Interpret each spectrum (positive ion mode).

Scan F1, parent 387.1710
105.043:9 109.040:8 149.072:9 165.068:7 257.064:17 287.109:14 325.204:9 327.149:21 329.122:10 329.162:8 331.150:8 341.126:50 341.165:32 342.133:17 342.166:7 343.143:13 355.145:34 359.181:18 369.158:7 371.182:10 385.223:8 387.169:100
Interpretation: Neutral losses: H2O to 369.158, CH4O to 355.145, CH2O2 to 341.165, C2H4O2 to 327.149. RT = 81 s

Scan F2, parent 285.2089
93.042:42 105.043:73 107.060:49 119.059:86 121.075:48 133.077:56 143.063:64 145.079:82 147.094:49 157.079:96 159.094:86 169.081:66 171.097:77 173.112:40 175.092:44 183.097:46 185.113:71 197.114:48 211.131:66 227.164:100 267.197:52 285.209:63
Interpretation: Neutral losses: H2O to 267.197. RT = 82 s

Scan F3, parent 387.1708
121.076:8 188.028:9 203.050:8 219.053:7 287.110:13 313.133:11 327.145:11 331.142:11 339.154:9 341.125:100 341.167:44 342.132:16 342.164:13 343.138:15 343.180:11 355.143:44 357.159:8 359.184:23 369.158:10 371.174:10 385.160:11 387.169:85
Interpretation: Neutral losses: CH4O to 355.143, CO2 to 343.180. Assigned ions: 357.159 C23H21N2O2+, 343.180 C23H23N2O+, 313.133 C21H17N2O+. Tentative composition C24H23N2O3+. RT = 83 s

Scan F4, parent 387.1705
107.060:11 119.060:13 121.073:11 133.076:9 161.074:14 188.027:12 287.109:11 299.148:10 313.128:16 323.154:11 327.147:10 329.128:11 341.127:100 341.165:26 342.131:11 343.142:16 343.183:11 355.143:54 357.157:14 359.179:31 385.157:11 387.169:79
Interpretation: Neutral losses: CH4O to 355.143, CH2O2 to 341.165, CH2O2 + H2O to 323.154. Small ions: 107.060 C6H7N2+. RT = 84 s

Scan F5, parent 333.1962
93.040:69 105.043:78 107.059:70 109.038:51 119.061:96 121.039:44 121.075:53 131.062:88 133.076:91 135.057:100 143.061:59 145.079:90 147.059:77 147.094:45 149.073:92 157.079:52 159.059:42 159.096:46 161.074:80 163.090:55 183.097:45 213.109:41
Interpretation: Small ions: 119.061 C7H7N2+. RT = 84 s

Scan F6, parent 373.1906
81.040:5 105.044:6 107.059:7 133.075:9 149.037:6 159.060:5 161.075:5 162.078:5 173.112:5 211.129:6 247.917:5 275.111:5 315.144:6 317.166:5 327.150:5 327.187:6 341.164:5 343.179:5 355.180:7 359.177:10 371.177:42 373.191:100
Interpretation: Neutral losses: H2O to 355.180, CH2O to 343.179, CH4O to 341.164. Small ions: 162.078 C7H8N5+. RT = 84 s

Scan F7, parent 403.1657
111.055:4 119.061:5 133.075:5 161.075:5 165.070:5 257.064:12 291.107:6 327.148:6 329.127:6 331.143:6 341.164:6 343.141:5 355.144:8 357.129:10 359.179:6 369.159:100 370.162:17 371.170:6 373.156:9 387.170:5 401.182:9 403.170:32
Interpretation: Small ions: 119.061 C7H7N2+. Tentative formulas, best first: C24H23N2O4+ 0.31. RT = 86 s

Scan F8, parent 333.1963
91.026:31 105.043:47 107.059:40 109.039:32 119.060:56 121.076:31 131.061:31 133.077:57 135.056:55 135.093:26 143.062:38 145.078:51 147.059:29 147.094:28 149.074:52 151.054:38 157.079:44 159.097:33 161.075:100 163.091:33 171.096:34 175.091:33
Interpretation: Unassigned. RT = 89 s

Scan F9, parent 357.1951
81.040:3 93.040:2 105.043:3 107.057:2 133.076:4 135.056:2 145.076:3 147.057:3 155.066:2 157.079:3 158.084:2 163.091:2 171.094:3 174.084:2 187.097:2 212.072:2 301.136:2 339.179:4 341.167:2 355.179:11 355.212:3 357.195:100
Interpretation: No confident match or formula. RT = 90 s

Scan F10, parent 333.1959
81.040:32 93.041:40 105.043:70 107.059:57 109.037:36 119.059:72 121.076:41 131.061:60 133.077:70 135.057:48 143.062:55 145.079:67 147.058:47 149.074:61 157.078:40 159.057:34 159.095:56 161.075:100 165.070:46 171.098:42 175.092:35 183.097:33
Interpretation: No annotation. RT = 90 s

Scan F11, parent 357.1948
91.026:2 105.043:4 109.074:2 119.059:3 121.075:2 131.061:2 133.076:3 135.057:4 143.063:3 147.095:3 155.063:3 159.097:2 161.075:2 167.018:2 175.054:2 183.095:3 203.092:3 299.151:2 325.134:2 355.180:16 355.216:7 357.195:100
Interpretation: No annotation. RT = 95 s

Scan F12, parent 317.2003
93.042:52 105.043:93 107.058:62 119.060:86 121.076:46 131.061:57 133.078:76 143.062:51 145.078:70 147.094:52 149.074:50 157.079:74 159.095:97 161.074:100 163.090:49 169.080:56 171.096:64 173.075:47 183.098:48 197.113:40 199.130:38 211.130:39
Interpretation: Small ions: 119.060 C7H7N2+. RT = 95 s

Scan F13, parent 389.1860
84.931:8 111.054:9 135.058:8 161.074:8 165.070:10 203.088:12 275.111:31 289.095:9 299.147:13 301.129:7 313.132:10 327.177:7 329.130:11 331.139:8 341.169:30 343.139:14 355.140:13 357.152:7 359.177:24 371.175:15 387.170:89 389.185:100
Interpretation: Neutral losses: H2O to 371.175. Tentative composition C24H25N2O3+. A better scan would help confirm this. RT = 96 s

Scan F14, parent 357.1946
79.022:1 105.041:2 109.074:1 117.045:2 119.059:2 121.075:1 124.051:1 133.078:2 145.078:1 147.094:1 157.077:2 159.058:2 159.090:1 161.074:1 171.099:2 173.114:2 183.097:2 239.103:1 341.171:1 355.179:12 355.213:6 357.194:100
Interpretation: Small ions: 124.051 C5H6N3O+. RT = 97 s

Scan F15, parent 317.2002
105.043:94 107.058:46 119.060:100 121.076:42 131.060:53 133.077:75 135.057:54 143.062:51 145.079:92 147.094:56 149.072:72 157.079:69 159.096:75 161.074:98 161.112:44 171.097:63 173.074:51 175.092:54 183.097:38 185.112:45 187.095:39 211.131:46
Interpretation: Small ions: 119.060 C7H7N2+. RT = 97 s

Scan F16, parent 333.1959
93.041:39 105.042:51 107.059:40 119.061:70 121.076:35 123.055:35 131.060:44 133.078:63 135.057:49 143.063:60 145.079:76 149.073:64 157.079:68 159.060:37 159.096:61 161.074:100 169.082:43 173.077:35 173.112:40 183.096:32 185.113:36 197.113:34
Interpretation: Small ions: 123.055 C6H7N2O+, 119.061 C7H7N2+. RT = 97 s

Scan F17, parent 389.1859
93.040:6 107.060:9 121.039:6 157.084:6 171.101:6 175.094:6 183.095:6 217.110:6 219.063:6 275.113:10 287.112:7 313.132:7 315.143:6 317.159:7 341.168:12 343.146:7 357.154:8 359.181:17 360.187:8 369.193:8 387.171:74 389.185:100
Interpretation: Small ions: 107.060 C6H7N2+. RT = 97 s

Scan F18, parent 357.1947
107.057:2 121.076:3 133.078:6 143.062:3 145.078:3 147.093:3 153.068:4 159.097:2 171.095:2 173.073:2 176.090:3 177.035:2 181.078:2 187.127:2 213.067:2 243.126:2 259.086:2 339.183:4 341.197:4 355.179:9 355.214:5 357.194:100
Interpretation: Neutral losses: H2O to 339.183. Tentative composition C18H30ClN2O3+. Estimated probability 0.52. RT = 98 s.
Ranked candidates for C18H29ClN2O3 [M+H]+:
CCCCCC(O)CC=Cc1cn(C)nc1CCCCC(=O)OCl (19%)
not listed (81%)

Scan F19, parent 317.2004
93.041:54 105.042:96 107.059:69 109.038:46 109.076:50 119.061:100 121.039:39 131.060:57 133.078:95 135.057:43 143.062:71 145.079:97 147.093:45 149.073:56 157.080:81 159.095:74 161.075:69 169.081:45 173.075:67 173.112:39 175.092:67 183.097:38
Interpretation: Small ions: 119.061 C7H7N2+, 109.076 C6H9N2+. RT = 99 s

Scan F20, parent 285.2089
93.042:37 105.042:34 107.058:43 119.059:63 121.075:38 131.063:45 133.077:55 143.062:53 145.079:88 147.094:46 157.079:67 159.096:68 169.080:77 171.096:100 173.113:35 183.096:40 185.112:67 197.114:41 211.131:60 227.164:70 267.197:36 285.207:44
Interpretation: Neutral losses: H2O to 267.197. RT = 102 s

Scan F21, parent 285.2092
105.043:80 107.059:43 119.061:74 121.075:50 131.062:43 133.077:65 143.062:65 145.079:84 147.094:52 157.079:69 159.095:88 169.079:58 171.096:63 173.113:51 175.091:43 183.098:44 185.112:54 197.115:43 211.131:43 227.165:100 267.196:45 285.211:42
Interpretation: Small ions: 119.061 C7H7N2+. RT = 103 s

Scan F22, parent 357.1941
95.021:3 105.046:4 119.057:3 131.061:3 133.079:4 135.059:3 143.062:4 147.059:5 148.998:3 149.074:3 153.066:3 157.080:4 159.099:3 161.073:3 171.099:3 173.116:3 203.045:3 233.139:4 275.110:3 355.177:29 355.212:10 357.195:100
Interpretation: Small ions: 153.066 C7H9N2O2+. RT = 103 s

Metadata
Organism or sample type: Sarcophyton trocheliophorum
Acquired on: maXis
Latitude and longitude as deposited: 7.08 N, 134.26 E
Material: soft coral crude extract
Setting: Turtle Cove
Method: C18 reverse phase, ESI positive, maXis
Extract: dichloromethane-methanol (1:1)
Data set: Sarcophyton coral samples from Palau
